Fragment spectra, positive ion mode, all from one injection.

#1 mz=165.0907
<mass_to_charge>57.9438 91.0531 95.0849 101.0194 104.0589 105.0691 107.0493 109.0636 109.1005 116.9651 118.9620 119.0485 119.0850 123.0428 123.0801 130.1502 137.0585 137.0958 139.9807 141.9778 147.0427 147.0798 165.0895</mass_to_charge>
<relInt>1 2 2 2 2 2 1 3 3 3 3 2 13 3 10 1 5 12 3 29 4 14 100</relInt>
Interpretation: Likely formula C10H12O2 ([M+H]+, ion C10H13O2+). Confidence 0.83. Elutes at 890 s.
Peak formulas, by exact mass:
  165.0895: precursor
  147.0798: C10H11O+ (loss of H2O)
  137.0958: C9H13O+ (loss of CO)
  137.0585: C8H9O2+ (loss of C2H4)
  123.0801: C8H11O+ (loss of C2H2O)
  123.0428: C7H7O2+ (loss of C3H6)
  119.0850: C9H11+ (loss of CH2O2)
  119.0485: C8H7O+ (loss of C2H6O)
  109.1005: C8H13+ (loss of C2O2)
  109.0636: C7H9O+ (loss of C3H4O)
  107.0493: C7H7O+ (loss of C3H6O)
  105.0691: C8H9+ (loss of C2H4O2)
  95.0849: C7H11+ (loss of C3H2O2)
  91.0531: C7H7+ (loss of C3H6O2)
Chance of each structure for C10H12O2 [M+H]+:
  Duroquinone, CC1=C(C)C(=O)C(C)=C(C)C1=O, p=0.35
  7a-methyl-2,3,6,7-tetrahydroindene-1,5-dione, CC12CCC(=O)C=C1CCC2=O, p=0.04
  other, p=0.61

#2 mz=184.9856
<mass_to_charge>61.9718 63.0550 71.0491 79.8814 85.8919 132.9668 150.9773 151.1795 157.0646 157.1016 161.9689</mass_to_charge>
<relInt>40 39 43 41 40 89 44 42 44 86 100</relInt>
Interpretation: Reads as inorganic or metal-containing ion. A better scan would help confirm this. Confidence 0.76. Elutes at 927 s.

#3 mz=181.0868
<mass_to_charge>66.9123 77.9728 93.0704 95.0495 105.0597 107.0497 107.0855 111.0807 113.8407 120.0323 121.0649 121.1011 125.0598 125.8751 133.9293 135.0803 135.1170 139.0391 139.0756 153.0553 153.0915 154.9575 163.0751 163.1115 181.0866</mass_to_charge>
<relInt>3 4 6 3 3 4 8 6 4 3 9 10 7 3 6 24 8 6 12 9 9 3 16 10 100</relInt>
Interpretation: Losses from the precursor: H2O to 163.0751, C2H2O to 139.0756, CH2O2 to 135.0803, C2H4O2 to 121.0649. Small ions: 135.0803 C9H11O+, 121.1011 C9H13+, 121.0649 C8H9O+, 107.0855 C8H11+. Elutes at 950 s.

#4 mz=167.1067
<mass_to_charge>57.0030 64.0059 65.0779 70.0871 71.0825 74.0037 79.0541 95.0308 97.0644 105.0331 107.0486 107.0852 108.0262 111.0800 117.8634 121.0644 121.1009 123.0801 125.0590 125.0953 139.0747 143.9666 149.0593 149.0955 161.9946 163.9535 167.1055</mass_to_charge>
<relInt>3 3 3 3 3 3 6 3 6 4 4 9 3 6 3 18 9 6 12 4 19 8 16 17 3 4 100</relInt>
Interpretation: Likely formula C10H14O2 ([M+H]+, ion C10H15O2+). Confidence 0.78. Elutes at 955 s.
Peak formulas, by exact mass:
  167.1055: precursor
  149.0955: C10H13O+ (loss of H2O)
  139.0747: C8H11O2+ (loss of C2H4)
  125.0953: C8H13O+ (loss of C2H2O)
  125.0590: C7H9O2+ (loss of C3H6)
  123.0801: C8H11O+ (loss of C2H4O)
  121.1009: C9H13+ (loss of CH2O2)
  121.0644: C8H9O+ (loss of C2H6O)
  111.0800: C7H11O+ (loss of C3H4O)
  107.0852: C8H11+ (loss of C2H4O2)
  107.0486: C7H7O+ (loss of C3H8O)
  105.0331: C7H5O+ (loss of C3H10O)
  97.0644: C6H9O+ (loss of C4H6O)
  79.0541: C6H7+ (loss of C4H8O2)

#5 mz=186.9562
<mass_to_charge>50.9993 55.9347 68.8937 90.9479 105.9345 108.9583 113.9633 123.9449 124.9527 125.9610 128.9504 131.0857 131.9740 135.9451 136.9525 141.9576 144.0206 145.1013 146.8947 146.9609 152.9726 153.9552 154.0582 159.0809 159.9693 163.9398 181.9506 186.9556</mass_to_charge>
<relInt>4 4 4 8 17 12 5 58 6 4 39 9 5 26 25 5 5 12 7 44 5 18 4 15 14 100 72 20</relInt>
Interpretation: Reads as inorganic or metal-containing ion. Confidence 0.80. Elutes at 900 s.

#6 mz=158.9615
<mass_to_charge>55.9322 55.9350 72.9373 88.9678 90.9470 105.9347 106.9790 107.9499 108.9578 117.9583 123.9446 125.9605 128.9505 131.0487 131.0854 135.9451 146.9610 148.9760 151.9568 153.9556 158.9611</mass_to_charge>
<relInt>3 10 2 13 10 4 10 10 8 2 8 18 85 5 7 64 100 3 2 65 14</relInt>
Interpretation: Reads as inorganic or metal-containing ion. Confidence 0.80. Elutes at 936 s.

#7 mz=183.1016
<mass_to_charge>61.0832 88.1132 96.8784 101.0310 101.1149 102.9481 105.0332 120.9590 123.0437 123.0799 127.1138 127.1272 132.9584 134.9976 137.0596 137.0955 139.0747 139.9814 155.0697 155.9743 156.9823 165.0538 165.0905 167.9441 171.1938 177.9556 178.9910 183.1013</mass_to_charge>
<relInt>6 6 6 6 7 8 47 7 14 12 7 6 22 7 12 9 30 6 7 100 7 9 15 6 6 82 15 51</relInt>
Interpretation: Ion formula C10H15O3+; adduct and structure open. A better scan would help confirm this. Elutes at 913 s.

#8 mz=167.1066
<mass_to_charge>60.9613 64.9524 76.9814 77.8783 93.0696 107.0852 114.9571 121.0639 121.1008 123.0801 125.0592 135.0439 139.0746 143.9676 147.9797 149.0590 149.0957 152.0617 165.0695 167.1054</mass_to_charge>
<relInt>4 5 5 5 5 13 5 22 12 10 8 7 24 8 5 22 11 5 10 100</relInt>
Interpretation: Ion formula C10H15O2+; adduct and structure open. A better scan would help confirm this. Confidence 0.96. Elutes at 911 s.
Peak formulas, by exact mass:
  167.1054: precursor
  149.0957: C10H13O+ (loss of H2O)
  139.0746: C8H11O2+ (loss of C2H4)
  125.0592: C7H9O2+ (loss of C3H6)
  123.0801: C8H11O+ (loss of C2H4O)
  121.1008: C9H13+ (loss of CH2O2)
  121.0639: C8H9O+ (loss of C2H6O)
  107.0852: C8H11+ (loss of C2H4O2)
  93.0696: C7H9+ (loss of C3H6O2)
Chance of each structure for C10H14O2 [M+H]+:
  C=C(C)C1CC(=O)C2(C)OC2C1, p=0.17
  4-[(E)-hex-1-enyl]-2H-furan-5-one, CCCCC=CC1=CCOC1=O, p=0.05
  6-Oxocamphor, CC12C(=O)CC(CC1=O)C2(C)C, p=0.05
  other, p=0.73

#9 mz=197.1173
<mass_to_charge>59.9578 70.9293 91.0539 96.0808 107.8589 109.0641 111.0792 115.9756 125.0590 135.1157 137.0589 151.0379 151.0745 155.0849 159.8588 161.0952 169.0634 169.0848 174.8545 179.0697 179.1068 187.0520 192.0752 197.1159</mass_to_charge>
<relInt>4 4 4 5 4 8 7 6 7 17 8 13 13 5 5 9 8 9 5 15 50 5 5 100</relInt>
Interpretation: Likely formula C11H16O3 ([M+H]+, ion C11H17O3+). Confidence 0.88. Elutes at 961 s.
Peak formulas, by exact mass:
  197.1159: precursor
  179.1068: C11H15O2+ (loss of H2O)
  169.0848: C9H13O3+ (loss of C2H4)
  161.0952: C11H13O+ (loss of 2 H2O)
  151.0745: C9H11O2+ (loss of C2H6O)
  137.0589: C8H9O2+ (loss of C3H8O)
  135.1157: C10H15+ (loss of CH2O3)
  125.0590: C7H9O2+ (loss of C4H8O)
  111.0792: C7H11O+ (loss of C4H6O2)
  109.0641: C7H9O+ (loss of C4H8O2)
  91.0539: C7H7+ (loss of C4H10O3)
Chance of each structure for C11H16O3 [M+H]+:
  Loliolide, CC1(C)CC(O)CC2(C)OC(=O)C=C12, p=0.42
  other, p=0.58

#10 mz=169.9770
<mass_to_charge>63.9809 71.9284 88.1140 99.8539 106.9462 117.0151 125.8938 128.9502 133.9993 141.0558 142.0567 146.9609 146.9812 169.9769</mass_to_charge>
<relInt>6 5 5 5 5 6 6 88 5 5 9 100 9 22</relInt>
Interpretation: Reads as inorganic or metal-containing ion. Confidence 0.80. Elutes at 892 s.

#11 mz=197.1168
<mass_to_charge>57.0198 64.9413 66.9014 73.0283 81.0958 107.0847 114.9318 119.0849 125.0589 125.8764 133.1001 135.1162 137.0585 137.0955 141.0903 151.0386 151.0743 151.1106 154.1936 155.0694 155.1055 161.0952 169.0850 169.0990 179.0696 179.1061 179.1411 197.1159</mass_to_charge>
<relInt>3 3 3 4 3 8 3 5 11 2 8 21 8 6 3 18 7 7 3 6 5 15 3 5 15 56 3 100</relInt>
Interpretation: Likely Loliolide, CC1(C)CC(O)CC2(C)OC(=O)C=C12 or a close isomer (C11H16O3, [M+H]+). Confidence 0.81. Elutes at 894 s.
Peak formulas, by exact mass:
  197.1159: precursor
  179.1061: C11H15O2+ (loss of H2O)
  169.0850: C9H13O3+ (loss of C2H4)
  161.0952: C11H13O+ (loss of 2 H2O)
  155.1055: C9H15O2+ (loss of C2H2O)
  155.0694: C8H11O3+ (loss of C3H6)
  151.1106: C10H15O+ (loss of CH2O2)
  151.0743: C9H11O2+ (loss of C2H6O)
  141.0903: C8H13O2+ (loss of C3H4O)
  137.0955: C9H13O+ (loss of C2H4O2)
  137.0585: C8H9O2+ (loss of C3H8O)
  135.1162: C10H15+ (loss of CH2O3)
  133.1001: C10H13+ (loss of CH2O2 + H2O)
  125.0589: C7H9O2+ (loss of C4H8O)
  119.0849: C9H11+ (loss of C2H6O3)
  107.0847: C8H11+ (loss of C3H6O3)
  73.0283: C3H5O2+ (loss of C8H12O)
Chance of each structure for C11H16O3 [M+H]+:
  Loliolide, CC1(C)CC(O)CC2(C)OC(=O)C=C12, p=0.42
  other, p=0.58

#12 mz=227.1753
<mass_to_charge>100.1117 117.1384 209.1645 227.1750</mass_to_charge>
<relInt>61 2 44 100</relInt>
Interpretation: Tentatively 1,8-diazacyclotetradecane-2,7-dione, O=C1CCCCC(=O)NCCCCCCN1 (C12H22N2O2, [M+H]+). Confidence 0.65. Elutes at 917 s.
Peak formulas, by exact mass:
  227.1750: precursor
  209.1645: C12H21N2O+ (loss of H2O)
  100.1117: C6H14N+ (loss of C6H9NO2)
Chance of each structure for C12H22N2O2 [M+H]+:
  1,8-diazacyclotetradecane-2,7-dione, O=C1CCCCC(=O)NCCCCCCN1, p=0.65
  other, p=0.35

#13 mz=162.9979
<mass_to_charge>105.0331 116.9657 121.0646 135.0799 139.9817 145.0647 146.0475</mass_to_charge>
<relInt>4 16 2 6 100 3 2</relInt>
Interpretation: Reads as inorganic or metal-containing ion. Confidence 0.80. Elutes at 893 s.

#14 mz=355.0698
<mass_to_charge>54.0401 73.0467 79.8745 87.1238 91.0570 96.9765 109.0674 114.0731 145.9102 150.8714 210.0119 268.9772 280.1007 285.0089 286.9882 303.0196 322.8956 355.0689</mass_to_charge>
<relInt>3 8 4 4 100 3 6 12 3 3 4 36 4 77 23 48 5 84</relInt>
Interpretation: Reads as siloxane background ion. A better scan would help confirm this. Confidence 0.93. Elutes at 934 s.

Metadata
Source given for the study: environmental samples
Instrument: LTQ Orbitrap Elite
Study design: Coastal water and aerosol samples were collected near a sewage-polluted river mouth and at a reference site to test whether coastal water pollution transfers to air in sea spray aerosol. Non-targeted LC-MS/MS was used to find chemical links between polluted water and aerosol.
Material: sea spray aerosol on filter
Project: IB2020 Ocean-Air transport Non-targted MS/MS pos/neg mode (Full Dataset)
